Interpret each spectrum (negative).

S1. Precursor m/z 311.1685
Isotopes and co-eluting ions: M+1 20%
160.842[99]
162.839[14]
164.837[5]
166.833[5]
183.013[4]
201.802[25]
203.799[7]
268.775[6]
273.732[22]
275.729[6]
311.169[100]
Tentative composition C17H27O3S-. A better scan would help confirm this. Much of the strong signal is not assigned to this ion. Retention 3.7 min.

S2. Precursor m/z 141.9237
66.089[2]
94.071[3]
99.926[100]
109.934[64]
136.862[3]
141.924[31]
Likely inorganic or metal-containing ion. Retention 3.8 min.

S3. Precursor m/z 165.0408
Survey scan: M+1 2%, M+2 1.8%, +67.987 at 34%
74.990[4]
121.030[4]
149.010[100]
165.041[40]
Formula candidates: C6H13OS2- (79% of fragment height). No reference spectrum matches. Retention 3.8 min.

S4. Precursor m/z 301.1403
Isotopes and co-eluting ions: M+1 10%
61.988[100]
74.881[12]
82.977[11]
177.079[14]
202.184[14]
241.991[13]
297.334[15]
Tentative composition C13H21N2O6-. A better scan would help confirm this. Retention 3.9 min.

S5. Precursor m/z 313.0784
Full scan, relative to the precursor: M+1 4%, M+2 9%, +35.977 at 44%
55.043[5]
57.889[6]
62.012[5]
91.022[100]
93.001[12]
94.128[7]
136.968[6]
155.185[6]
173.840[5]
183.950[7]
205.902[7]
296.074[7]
Formula candidates: C11H21O6S2- (42% of fragment height); C14H18ClN2O2S- (54% of fragment height). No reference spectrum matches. Retention 3.9 min.

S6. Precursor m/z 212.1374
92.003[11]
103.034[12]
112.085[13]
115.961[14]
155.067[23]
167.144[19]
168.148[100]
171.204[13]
The ion is C12H19O3-. The selected precursor is its M+1 isotope peak. Retention 3.9 min.

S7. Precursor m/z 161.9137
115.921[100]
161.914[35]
Likely inorganic or metal-containing ion. Retention 3.9 min.

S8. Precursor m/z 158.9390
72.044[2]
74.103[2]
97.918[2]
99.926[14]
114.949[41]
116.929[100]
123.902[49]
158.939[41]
Likely inorganic or metal-containing ion. Retention 3.9 min.

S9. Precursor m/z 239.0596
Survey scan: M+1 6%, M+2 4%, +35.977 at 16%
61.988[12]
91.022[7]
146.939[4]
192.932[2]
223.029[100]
Formula candidates: C8H15O6S- (58% of fragment height). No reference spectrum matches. Retention 4.0 min.

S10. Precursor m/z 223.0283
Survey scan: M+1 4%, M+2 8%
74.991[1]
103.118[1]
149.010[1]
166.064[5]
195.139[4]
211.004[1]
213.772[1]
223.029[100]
Tentative composition C7H11O6S-. A better scan would help confirm this. Retention 4.0 min.

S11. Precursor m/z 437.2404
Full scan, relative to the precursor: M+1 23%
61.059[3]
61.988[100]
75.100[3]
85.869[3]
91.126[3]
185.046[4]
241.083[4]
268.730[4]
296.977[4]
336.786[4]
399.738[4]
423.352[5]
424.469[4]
Formula candidates: C21H33N4O6- (42% of fragment height). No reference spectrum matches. Retention 4.1 min.

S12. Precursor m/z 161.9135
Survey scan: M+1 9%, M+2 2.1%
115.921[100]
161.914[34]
Likely inorganic or metal-containing ion. Retention 4.4 min.

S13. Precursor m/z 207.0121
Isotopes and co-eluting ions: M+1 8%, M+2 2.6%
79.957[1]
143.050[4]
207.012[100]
Likely formula C10H8O3S ([M-H]-, ion C10H7O3S-). Retention 4.5 min.
Candidates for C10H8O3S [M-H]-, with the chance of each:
  2-Naphthalenesulfonic acid, O=S(=O)(O)c1ccc2ccccc2c1, p=0.49
  1-naphthalenesulfonate, O=S(=O)(O)c1cccc2ccccc12, p=0.20
  not listed, p=0.31
Annotated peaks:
  143.050 C10H7O- (loss of O2S)
  207.012 C10H7O3S- precursor

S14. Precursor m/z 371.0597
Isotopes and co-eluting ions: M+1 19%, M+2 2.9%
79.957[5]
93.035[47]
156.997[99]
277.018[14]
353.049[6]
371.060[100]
Tentatively 2-[hydroxy-bis(4-hydroxyphenyl)methyl]benzenesulfonic acid, O=S(=O)(O)c1ccccc1C(O)(c1ccc(O)cc1)c1ccc(O)cc1 (C19H16O6S, [M-H]-). Retention 4.5 min.
Candidates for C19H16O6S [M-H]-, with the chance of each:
  2-[hydroxy-bis(4-hydroxyphenyl)methyl]benzenesulfonic acid, O=S(=O)(O)c1ccccc1C(O)(c1ccc(O)cc1)c1ccc(O)cc1, p=0.59
  not listed, p=0.41
Annotated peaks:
  93.035 C6H5O-
  156.997 C6H5O3S-
  277.018 C13H9O5S- (loss of C6H6O)
  353.049 C19H13O5S- (loss of H2O)
  371.060 C19H15O6S- precursor

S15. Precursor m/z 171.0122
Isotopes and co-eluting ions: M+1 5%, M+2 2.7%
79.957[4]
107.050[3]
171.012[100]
[M-H]- of C7H8O3S, probably p-Toluenesulfonic acid, Cc1ccc(S(=O)(=O)O)cc1. Likely class: Benzene and substituted derivatives. Retention 4.5 min.
Candidates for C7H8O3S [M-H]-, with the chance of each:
  p-Toluenesulfonic acid, Cc1ccc(S(=O)(=O)O)cc1, p=0.88
  2-Methylbenzenesulfonic acid, Cc1ccccc1S(=O)(=O)O, p=0.05
  not listed, p=0.07
Annotated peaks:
  107.050 C7H7O- (loss of O2S)
  171.012 C7H7O3S- precursor

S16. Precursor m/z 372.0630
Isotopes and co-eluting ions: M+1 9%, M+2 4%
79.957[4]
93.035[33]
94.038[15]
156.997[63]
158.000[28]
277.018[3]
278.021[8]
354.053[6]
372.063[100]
Tentatively 2-[hydroxy-bis(4-hydroxyphenyl)methyl]benzenesulfonic acid, O=S(=O)(O)c1ccccc1C(O)(c1ccc(O)cc1)c1ccc(O)cc1 (C19H16O6S, [M-H]-). The selected precursor is its M+1 isotope peak. Retention 4.5 min.

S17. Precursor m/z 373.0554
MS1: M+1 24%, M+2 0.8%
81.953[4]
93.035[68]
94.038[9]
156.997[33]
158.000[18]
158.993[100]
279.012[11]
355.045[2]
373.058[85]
Tentative composition C19H15O6S-. The selected precursor is its M+2 isotope peak. Retention 4.6 min.

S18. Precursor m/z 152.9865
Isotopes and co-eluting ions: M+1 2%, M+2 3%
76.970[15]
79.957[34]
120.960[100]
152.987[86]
[M-H]- of C3H6O5S; a weak lead is 2-methoxy-2-oxoethanesulfonic acid, COC(=O)CS(=O)(=O)O or something close to it. Likely class: Organic sulfonic acids and derivatives. Retention 4.6 min.
Candidates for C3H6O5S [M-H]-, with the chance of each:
  2-methoxy-2-oxoethanesulfonic acid, COC(=O)CS(=O)(=O)O, p=0.43
  not listed, p=0.57
Annotated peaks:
  76.970 CHO2S- (loss of C2H4O3)
  120.960 C2HO4S- (loss of CH4O)
  152.987 C3H5O5S- precursor

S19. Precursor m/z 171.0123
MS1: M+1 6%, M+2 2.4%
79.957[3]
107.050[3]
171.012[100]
[M-H]- of C7H8O3S, probably p-Toluenesulfonic acid, Cc1ccc(S(=O)(=O)O)cc1. Likely class: Benzene and substituted derivatives. Retention 4.7 min.
Candidates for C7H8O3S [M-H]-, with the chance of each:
  p-Toluenesulfonic acid, Cc1ccc(S(=O)(=O)O)cc1, p=0.88
  2-Methylbenzenesulfonic acid, Cc1ccccc1S(=O)(=O)O, p=0.05
  not listed, p=0.07
Annotated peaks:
  107.050 C7H7O- (loss of O2S)
  171.012 C7H7O3S- precursor

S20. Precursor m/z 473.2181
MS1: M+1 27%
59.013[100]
Tentative composition C26H33O8-. A better scan would help confirm this. Retention 4.7 min.
Annotated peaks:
  59.013 C2H3O2-

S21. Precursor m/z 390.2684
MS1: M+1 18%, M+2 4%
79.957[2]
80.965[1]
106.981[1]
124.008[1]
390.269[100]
[M-H]- of C20H41NO4S; a weak lead is Tau-C18:0, CCCCCCCCCCCCCCCCCC(=O)NCCS(=O)(=O)O or something close to it. Likely class: Fatty Acyls. Retention 4.7 min.
Candidates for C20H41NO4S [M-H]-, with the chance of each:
  Tau-C18:0, CCCCCCCCCCCCCCCCCC(=O)NCCS(=O)(=O)O, p=0.60
  not listed, p=0.40
Annotated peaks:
  80.965 HO3S-
  106.981 C2H3O3S-
  124.008 C2H6NO3S-
  390.269 C20H40NO4S- precursor

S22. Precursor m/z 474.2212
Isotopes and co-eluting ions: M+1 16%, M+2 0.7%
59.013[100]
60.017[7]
Tentative composition C26H33O8-. The selected precursor is its M+1 isotope peak. Retention 4.7 min.

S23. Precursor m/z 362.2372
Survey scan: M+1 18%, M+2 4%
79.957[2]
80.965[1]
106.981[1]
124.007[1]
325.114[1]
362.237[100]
[M-H]- of C18H37NO4S; probably Tau-C16:0, CCCCCCCCCCCCCCCC(=O)NCCS(=O)(=O)O or a near isomer. Likely class: Fatty Acyls. Retention 4.8 min.
Candidates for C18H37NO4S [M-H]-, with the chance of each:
  Tau-C16:0, CCCCCCCCCCCCCCCC(=O)NCCS(=O)(=O)O, p=0.81
  not listed, p=0.19
Annotated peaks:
  80.965 HO3S-
  106.981 C2H3O3S-
  124.007 C2H6NO3S-
  362.237 C18H36NO4S- precursor

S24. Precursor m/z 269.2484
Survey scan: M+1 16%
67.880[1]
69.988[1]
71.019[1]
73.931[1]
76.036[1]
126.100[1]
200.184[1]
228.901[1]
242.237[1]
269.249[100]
Tentative composition C17H33O2-. Retention 4.8 min.

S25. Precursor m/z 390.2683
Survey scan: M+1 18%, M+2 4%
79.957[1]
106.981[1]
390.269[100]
[M-H]- of C20H41NO4S; a weak lead is Tau-C18:0, CCCCCCCCCCCCCCCCCC(=O)NCCS(=O)(=O)O or something close to it. Retention 4.8 min.
Candidates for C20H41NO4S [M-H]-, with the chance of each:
  Tau-C18:0, CCCCCCCCCCCCCCCCCC(=O)NCCS(=O)(=O)O, p=0.44
  2-[heptadecanoyl(methyl)amino]ethanesulfonic acid, CCCCCCCCCCCCCCCCC(=O)N(C)CCS(=O)(=O)O, p=0.06
  not listed, p=0.50
Annotated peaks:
  106.981 C2H3O3S-
  390.269 C20H40NO4S- precursor

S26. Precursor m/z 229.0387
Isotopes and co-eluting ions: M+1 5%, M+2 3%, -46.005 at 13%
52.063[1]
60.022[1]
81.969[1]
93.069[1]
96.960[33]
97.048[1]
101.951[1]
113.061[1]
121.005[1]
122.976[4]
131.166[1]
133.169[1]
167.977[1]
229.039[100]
Tentative composition C6H13O7S-. Likely class: Organic sulfuric acids and derivatives. Retention 4.8 min.
Annotated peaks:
  96.960 HO4S-
  122.976 C2H3O4S-
  229.039 C6H13O7S- precursor

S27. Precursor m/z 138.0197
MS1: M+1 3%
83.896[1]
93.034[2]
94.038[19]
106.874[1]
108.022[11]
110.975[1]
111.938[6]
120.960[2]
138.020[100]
Likely formula C6H5NO3 ([M-H]-, ion C6H4NO3-). Retention 4.8 min.

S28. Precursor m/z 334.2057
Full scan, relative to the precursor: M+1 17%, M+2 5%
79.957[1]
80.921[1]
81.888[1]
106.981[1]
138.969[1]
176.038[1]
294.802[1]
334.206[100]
Tentative composition C16H32NO4S-. Retention 4.9 min.
Candidates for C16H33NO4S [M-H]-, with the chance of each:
  N-tetradecanoyl-taurine, CCCCCCCCCCCCCC(=O)NCCS(=O)(=O)O, p=0.43
  not listed, p=0.57
Annotated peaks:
  106.981 C2H3O3S-
  176.038 C6H10NO3S-
  334.206 C16H32NO4S- precursor

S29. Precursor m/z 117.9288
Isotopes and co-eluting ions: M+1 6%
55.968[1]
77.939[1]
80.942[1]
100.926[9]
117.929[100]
Likely inorganic or metal-containing ion. Retention 4.9 min.

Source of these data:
Source: Mus musculus
Mass spectrometer: Thermo Exactive Plus Orbitrap
Time: 9 h
Method: HILIC, negative mode
Treatment: LPS
Material: bone marrow-derived macrophages
Genotype: wild type
This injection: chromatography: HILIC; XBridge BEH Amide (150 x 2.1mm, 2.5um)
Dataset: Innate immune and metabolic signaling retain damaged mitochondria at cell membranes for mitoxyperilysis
